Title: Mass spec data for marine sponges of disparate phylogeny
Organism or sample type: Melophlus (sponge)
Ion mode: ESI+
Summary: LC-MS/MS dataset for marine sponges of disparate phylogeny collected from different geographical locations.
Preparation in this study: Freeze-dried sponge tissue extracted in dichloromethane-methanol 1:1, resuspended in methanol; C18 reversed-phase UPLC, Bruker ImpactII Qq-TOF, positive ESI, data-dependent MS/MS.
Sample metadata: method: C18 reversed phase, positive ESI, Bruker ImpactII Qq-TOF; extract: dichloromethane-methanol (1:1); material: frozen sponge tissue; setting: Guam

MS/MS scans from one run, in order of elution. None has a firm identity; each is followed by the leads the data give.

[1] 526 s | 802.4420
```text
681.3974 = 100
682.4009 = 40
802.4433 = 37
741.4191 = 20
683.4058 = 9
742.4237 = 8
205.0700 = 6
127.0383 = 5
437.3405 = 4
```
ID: Ion C42H66NaO13+, likely [M+Na]+ of C42H66O13; structure open. What was isolated is the M+1 isotope of that ion. (p = 0.88)

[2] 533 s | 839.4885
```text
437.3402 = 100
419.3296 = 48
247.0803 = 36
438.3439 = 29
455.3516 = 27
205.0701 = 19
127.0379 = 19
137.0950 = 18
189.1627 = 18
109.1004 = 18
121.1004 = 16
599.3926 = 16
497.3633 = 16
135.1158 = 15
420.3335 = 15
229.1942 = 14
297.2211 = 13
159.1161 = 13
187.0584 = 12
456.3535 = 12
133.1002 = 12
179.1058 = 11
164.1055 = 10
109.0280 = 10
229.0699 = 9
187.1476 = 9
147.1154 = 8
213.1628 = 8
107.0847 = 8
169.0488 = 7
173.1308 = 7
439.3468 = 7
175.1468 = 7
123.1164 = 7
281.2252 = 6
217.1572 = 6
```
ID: Small ions: 159.1161 C12H15+, 135.1158 C10H15+, 133.1002 C10H13+, 123.1164 C9H15+, 121.1004 C9H13+, 109.1004 C8H13+, 107.0847 C8H11+.

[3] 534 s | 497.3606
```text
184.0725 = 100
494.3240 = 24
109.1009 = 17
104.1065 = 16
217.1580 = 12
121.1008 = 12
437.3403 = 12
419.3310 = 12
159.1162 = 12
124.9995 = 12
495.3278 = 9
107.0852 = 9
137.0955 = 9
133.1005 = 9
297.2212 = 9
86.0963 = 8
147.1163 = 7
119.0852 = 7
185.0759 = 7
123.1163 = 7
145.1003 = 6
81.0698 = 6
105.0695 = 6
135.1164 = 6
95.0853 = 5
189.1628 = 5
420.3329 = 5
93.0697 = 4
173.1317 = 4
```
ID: Mass differences fit C2H4O2 to 437.3403. Small ions: 159.1162 C12H15+, 147.1163 C11H15+, 145.1003 C11H13+, 135.1164 C10H15+, 133.1005 C10H13+, 123.1163 C9H15+, 121.1008 C9H13+, 119.0852 C9H11+, 109.1009 C8H13+, 107.0852 C8H11+, 105.0695 C8H9+, 104.1065 C5H14NO+, 95.0853 C7H11+, 86.0963 C5H12N+, 81.0698 C6H9+. Possible markers: 104.1065 (choline).

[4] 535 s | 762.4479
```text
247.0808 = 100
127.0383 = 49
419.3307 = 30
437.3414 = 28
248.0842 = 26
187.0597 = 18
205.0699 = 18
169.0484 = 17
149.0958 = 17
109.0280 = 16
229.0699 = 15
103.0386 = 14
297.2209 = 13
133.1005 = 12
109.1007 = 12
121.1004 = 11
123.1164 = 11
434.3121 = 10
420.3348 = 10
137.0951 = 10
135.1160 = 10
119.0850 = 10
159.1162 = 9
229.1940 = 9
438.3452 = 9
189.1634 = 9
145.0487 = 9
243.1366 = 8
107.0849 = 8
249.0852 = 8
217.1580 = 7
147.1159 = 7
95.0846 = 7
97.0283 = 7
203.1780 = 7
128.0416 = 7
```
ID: Small ions: 159.1162 C12H15+, 149.0958 C10H13O+, 147.1159 C11H15+, 135.1160 C10H15+, 133.1005 C10H13+, 123.1164 C9H15+, 121.1004 C9H13+, 119.0850 C9H11+, 109.1007 C8H13+, 107.0849 C8H11+, 103.0386 C4H7O3+, 97.0283 C5H5O2+, 95.0846 C7H11+.

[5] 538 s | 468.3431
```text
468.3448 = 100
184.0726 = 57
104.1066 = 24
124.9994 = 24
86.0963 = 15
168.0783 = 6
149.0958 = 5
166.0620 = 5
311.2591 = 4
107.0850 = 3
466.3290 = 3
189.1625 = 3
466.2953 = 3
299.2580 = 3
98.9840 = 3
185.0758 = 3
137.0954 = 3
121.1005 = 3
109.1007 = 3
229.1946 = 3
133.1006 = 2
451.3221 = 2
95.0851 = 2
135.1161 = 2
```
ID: Tentatively the lipid LPC O-15:0 (C23H50NO6P, [M+H]+). (p = 0.58).
Peak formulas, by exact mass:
  468.3448 = C23H51NO6P+ precursor
  299.2580 = C18H35O3+ (loss of C5H16NO3P)
  229.1946 = C17H25+
  189.1625 = C14H21+
  184.0726 = C5H15NO4P+
  168.0783 = C5H15NO3P+
  166.0620 = C5H13NO3P+
  149.0958 = C10H13O+
  137.0954 = C9H13O+
  135.1161 = C10H15+
  133.1006 = C10H13+
  124.9994 = C2H6O4P+
  121.1005 = C9H13+
  109.1007 = C8H13+
  107.0850 = C8H11+
  104.1066 = C5H14NO+
  98.9840 = H4O4P+
  95.0851 = C7H11+
  86.0963 = C5H12N+

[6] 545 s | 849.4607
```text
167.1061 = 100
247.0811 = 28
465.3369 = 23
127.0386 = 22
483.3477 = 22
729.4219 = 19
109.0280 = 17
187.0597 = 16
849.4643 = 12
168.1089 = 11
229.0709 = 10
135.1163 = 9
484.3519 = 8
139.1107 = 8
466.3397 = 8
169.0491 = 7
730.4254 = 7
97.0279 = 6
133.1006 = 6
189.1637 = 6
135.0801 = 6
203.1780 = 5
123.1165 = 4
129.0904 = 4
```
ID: Ion C45H69O15+, likely [M+H]+ of C45H68O15; structure open. (p = 0.77).
Peak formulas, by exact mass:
  849.4643 = C45H69O15+ precursor
  729.4219 = C41H61O11+ (loss of C4H8O4)
  483.3477 = C31H47O4+
  465.3369 = C31H45O3+
  247.0811 = C10H15O7+
  229.0709 = C10H13O6+
  203.1780 = C15H23+
  189.1637 = C14H21+
  187.0597 = C8H11O5+
  169.0491 = C8H9O4+
  167.1061 = C10H15O2+
  139.1107 = C9H15O+
  135.1163 = C10H15+
  135.0801 = C9H11O+
  133.1006 = C10H13+
  129.0904 = C7H13O2+
  127.0386 = C6H7O3+
  123.1165 = C9H15+
  109.0280 = C6H5O2+
  97.0279 = C5H5O2+

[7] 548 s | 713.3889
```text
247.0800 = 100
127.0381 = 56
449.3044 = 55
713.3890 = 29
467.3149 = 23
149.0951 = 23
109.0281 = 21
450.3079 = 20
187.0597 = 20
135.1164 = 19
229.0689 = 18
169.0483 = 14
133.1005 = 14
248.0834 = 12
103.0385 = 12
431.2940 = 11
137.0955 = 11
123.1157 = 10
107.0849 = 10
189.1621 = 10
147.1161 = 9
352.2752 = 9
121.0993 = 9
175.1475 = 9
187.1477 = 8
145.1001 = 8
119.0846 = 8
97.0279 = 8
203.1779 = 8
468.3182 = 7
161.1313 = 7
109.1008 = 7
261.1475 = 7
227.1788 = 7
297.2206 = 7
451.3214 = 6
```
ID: Tentative formulas, best first: C40H57O11+, score 0.78; C41H53N4O7+, score 0.12. The first would be C40H56O11 as [M+H]+. Under C40H57O11+: assigned ions: 467.3149 C30H43O4+, 451.3214 C30H43O3+, 449.3044 C30H41O3+, 431.2940 C30H39O2+, 297.2206 C21H29O+, 261.1475 C16H21O3+, 247.0800 C10H15O7+, 229.0689 C10H13O6+, 227.1788 C17H23+, 203.1779 C15H23+, 187.1477 C14H19+, 187.0597 C8H11O5+, 175.1475 C13H19+, 169.0483 C8H9O4+, 161.1313 C12H17+, 149.0951 C10H13O+, 147.1161 C11H15+, 145.1001 C11H13+, 137.0955 C9H13O+, 135.1164 C10H15+, 133.1005 C10H13+, 127.0381 C6H7O3+, 123.1157 C9H15+, 119.0846 C9H11+, 109.1008 C8H13+, 109.0281 C6H5O2+, 107.0849 C8H11+, 103.0385 C4H7O3+, 97.0279 C5H5O2+.

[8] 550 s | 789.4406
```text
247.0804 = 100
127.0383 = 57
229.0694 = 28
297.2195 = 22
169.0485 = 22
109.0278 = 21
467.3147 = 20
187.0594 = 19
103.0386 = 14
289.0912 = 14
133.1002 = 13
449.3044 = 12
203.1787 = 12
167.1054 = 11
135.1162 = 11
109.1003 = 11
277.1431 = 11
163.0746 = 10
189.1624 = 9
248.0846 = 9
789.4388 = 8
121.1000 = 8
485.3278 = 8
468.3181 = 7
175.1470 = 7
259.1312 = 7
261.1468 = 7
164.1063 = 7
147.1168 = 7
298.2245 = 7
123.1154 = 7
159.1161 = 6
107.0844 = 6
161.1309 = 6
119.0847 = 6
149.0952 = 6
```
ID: Tentative composition C43H65O13+. (p = 0.57).
Peak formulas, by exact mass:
  789.4388 = C43H65O13+ precursor
  467.3147 = C30H43O4+
  449.3044 = C30H41O3+
  297.2195 = C21H29O+
  289.0912 = C12H17O8+
  277.1431 = C16H21O4+
  261.1468 = C16H21O3+
  259.1312 = C16H19O3+
  247.0804 = C10H15O7+
  229.0694 = C10H13O6+
  203.1787 = C15H23+
  189.1624 = C14H21+
  187.0594 = C8H11O5+
  175.1470 = C13H19+
  169.0485 = C8H9O4+
  167.1054 = C10H15O2+
  163.0746 = C10H11O2+
  159.1161 = C12H15+
  149.0952 = C10H13O+
  147.1168 = C11H15+
  135.1162 = C10H15+
  133.1002 = C10H13+
  127.0383 = C6H7O3+
  121.1000 = C9H13+
  119.0847 = C9H11+
  109.1003 = C8H13+
  109.0278 = C6H5O2+
  107.0844 = C8H11+
  103.0386 = C4H7O3+

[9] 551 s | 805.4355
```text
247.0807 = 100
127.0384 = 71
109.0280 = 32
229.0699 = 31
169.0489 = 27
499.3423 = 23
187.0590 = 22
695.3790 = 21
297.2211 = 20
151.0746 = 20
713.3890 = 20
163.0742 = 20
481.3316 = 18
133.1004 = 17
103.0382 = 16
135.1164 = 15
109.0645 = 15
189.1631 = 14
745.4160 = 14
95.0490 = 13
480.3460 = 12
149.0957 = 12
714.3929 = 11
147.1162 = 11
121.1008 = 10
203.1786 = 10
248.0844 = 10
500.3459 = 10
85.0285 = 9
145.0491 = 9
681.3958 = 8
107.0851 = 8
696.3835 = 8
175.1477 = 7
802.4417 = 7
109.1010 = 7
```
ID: Tentative composition C43H65O14+. (p = 0.76).
Peak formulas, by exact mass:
  745.4160 = C41H61O12+ (loss of C2H4O2)
  714.3929 = C40H58O11+•
  713.3890 = C40H57O11+ (loss of C3H8O3)
  695.3790 = C40H55O10+ (loss of C3H10O4)
  681.3958 = C40H57O9+ (loss of C3H8O5)
  499.3423 = C31H47O5+
  481.3316 = C31H45O4+
  297.2211 = C21H29O+
  247.0807 = C10H15O7+
  229.0699 = C10H13O6+
  203.1786 = C15H23+
  189.1631 = C14H21+
  187.0590 = C8H11O5+
  175.1477 = C13H19+
  169.0489 = C8H9O4+
  163.0742 = C10H11O2+
  151.0746 = C9H11O2+
  149.0957 = C10H13O+
  147.1162 = C11H15+
  145.0491 = C6H9O4+
  135.1164 = C10H15+
  133.1004 = C10H13+
  127.0384 = C6H7O3+
  121.1008 = C9H13+
  109.1010 = C8H13+
  109.0645 = C7H9O+
  109.0280 = C6H5O2+
  107.0851 = C8H11+
  103.0382 = C4H7O3+
  95.0490 = C6H7O+
  85.0285 = C4H5O2+

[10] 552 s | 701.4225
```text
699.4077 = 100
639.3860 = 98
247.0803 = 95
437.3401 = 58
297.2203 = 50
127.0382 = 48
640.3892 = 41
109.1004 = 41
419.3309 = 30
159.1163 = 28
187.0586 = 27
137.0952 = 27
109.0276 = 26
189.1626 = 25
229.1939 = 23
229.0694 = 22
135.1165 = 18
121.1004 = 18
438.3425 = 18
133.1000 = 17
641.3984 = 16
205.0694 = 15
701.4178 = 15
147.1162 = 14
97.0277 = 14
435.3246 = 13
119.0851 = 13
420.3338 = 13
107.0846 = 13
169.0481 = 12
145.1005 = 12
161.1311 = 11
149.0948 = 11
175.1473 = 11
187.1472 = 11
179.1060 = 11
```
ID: Composition C40H61O10+; not identified further. (p = 1.00).
Peak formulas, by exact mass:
  701.4178 = C40H61O10+ precursor
  639.3860 = C38H55O8+ (loss of C2H6O2)
  437.3401 = C30H45O2+
  435.3246 = C30H43O2+
  419.3309 = C30H43O+
  297.2203 = C21H29O+
  247.0803 = C10H15O7+
  229.1939 = C17H25+
  229.0694 = C10H13O6+
  205.0694 = C8H13O6+
  189.1626 = C14H21+
  187.1472 = C14H19+
  187.0586 = C8H11O5+
  179.1060 = C11H15O2+
  175.1473 = C13H19+
  169.0481 = C8H9O4+
  161.1311 = C12H17+
  159.1163 = C12H15+
  149.0948 = C10H13O+
  147.1162 = C11H15+
  145.1005 = C11H13+
  137.0952 = C9H13O+
  135.1165 = C10H15+
  133.1000 = C10H13+
  127.0382 = C6H7O3+
  121.1004 = C9H13+
  119.0851 = C9H11+
  109.1004 = C8H13+
  109.0276 = C6H5O2+
  107.0846 = C8H11+
  97.0277 = C5H5O2+

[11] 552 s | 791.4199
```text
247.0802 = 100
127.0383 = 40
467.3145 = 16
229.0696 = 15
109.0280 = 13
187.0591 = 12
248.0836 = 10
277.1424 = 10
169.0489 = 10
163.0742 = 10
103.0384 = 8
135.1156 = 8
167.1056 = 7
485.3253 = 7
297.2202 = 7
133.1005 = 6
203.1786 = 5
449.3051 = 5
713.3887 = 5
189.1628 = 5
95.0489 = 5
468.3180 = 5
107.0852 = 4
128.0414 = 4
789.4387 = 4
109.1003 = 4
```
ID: Ion C42H63O14+, likely [M+H]+ of C42H62O14; structure open. (p = 0.75).
Peak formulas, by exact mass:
  713.3887 = C40H57O11+ (loss of C2H6O3)
  485.3253 = C30H45O5+
  467.3145 = C30H43O4+
  449.3051 = C30H41O3+
  297.2202 = C21H29O+
  277.1424 = C16H21O4+
  247.0802 = C10H15O7+
  229.0696 = C10H13O6+
  203.1786 = C15H23+
  189.1628 = C14H21+
  187.0591 = C8H11O5+
  169.0489 = C8H9O4+
  167.1056 = C10H15O2+
  163.0742 = C10H11O2+
  135.1156 = C10H15+
  133.1005 = C10H13+
  127.0383 = C6H7O3+
  109.1003 = C8H13+
  109.0280 = C6H5O2+
  107.0852 = C8H11+
  103.0384 = C4H7O3+
  95.0489 = C6H7O+

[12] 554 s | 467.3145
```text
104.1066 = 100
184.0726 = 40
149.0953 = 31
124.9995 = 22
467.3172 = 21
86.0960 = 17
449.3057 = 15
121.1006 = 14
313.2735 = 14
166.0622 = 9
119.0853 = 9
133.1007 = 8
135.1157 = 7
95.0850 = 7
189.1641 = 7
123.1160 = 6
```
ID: Small ions: 135.1157 C10H15+, 133.1007 C10H13+, 123.1160 C9H15+, 121.1006 C9H13+, 119.0853 C9H11+, 104.1066 C5H14NO+, 95.0850 C7H11+, 86.0960 C5H12N+. Possible markers: 104.1066 (choline).

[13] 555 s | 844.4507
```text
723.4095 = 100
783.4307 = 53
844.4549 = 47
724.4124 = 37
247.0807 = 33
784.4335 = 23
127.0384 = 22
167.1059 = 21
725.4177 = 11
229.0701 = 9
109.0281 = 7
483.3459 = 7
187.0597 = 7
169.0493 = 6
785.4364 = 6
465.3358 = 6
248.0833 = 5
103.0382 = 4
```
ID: Ion C44H68NaO14+, likely [M+Na]+ of C44H68O14; structure open. What was isolated is the M+1 isotope of that ion. (p = 0.88)

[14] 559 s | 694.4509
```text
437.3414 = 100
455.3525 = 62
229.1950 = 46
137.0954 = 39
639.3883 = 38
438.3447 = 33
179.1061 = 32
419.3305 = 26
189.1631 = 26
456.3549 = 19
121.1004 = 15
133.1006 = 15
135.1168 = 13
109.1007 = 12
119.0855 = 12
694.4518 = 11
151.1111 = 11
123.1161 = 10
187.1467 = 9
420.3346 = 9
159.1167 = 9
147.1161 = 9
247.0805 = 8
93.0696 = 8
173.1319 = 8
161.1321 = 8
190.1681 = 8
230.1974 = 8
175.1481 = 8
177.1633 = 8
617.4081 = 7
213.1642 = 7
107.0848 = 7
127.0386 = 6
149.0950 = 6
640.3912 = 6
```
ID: Tentative composition C38H64NO10+. (p = 0.59).
Peak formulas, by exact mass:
  694.4518 = C38H64NO10+ precursor
  455.3525 = C30H47O3+
  437.3414 = C30H45O2+
  247.0805 = C10H15O7+
  229.1950 = C17H25+
  213.1642 = C16H21+
  189.1631 = C14H21+
  187.1467 = C14H19+
  179.1061 = C11H15O2+
  177.1633 = C13H21+
  175.1481 = C13H19+
  173.1319 = C13H17+
  161.1321 = C12H17+
  159.1167 = C12H15+
  151.1111 = C10H15O+
  149.0950 = C10H13O+
  147.1161 = C11H15+
  137.0954 = C9H13O+
  135.1168 = C10H15+
  133.1006 = C10H13+
  127.0386 = C6H7O3+
  123.1161 = C9H15+
  121.1004 = C9H13+
  119.0855 = C9H11+
  109.1007 = C8H13+
  107.0848 = C8H11+
  93.0696 = C7H9+

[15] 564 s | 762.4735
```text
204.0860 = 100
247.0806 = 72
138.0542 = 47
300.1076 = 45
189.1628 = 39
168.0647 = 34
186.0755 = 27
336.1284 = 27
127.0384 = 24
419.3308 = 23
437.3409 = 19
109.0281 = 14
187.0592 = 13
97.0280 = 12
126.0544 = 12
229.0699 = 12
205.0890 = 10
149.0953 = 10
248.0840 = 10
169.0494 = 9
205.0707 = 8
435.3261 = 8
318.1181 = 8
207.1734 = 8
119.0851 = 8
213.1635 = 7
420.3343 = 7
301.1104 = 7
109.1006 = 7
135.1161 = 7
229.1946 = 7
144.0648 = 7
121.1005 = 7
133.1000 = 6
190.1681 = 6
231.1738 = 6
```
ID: Tentative composition C42H68NO11+. (p = 0.51).
Peak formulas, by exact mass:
  437.3409 = C30H45O2+
  435.3261 = C30H43O2+
  419.3308 = C30H43O+
  336.1284 = C13H22NO9+
  318.1181 = C13H20NO8+
  300.1076 = C13H18NO7+
  247.0806 = C10H15O7+
  231.1738 = C16H23O+
  229.1946 = C17H25+
  229.0699 = C10H13O6+
  213.1635 = C16H21+
  207.1734 = C14H23O+
  205.0707 = C8H13O6+
  204.0860 = C8H14NO5+
  189.1628 = C14H21+
  187.0592 = C8H11O5+
  186.0755 = C8H12NO4+
  169.0494 = C8H9O4+
  168.0647 = C8H10NO3+
  149.0953 = C10H13O+
  144.0648 = C6H10NO3+
  138.0542 = C7H8NO2+
  135.1161 = C10H15+
  133.1000 = C10H13+
  127.0384 = C6H7O3+
  126.0544 = C6H8NO2+
  121.1005 = C9H13+
  119.0851 = C9H11+
  109.1006 = C8H13+
  109.0281 = C6H5O2+
  97.0280 = C5H5O2+
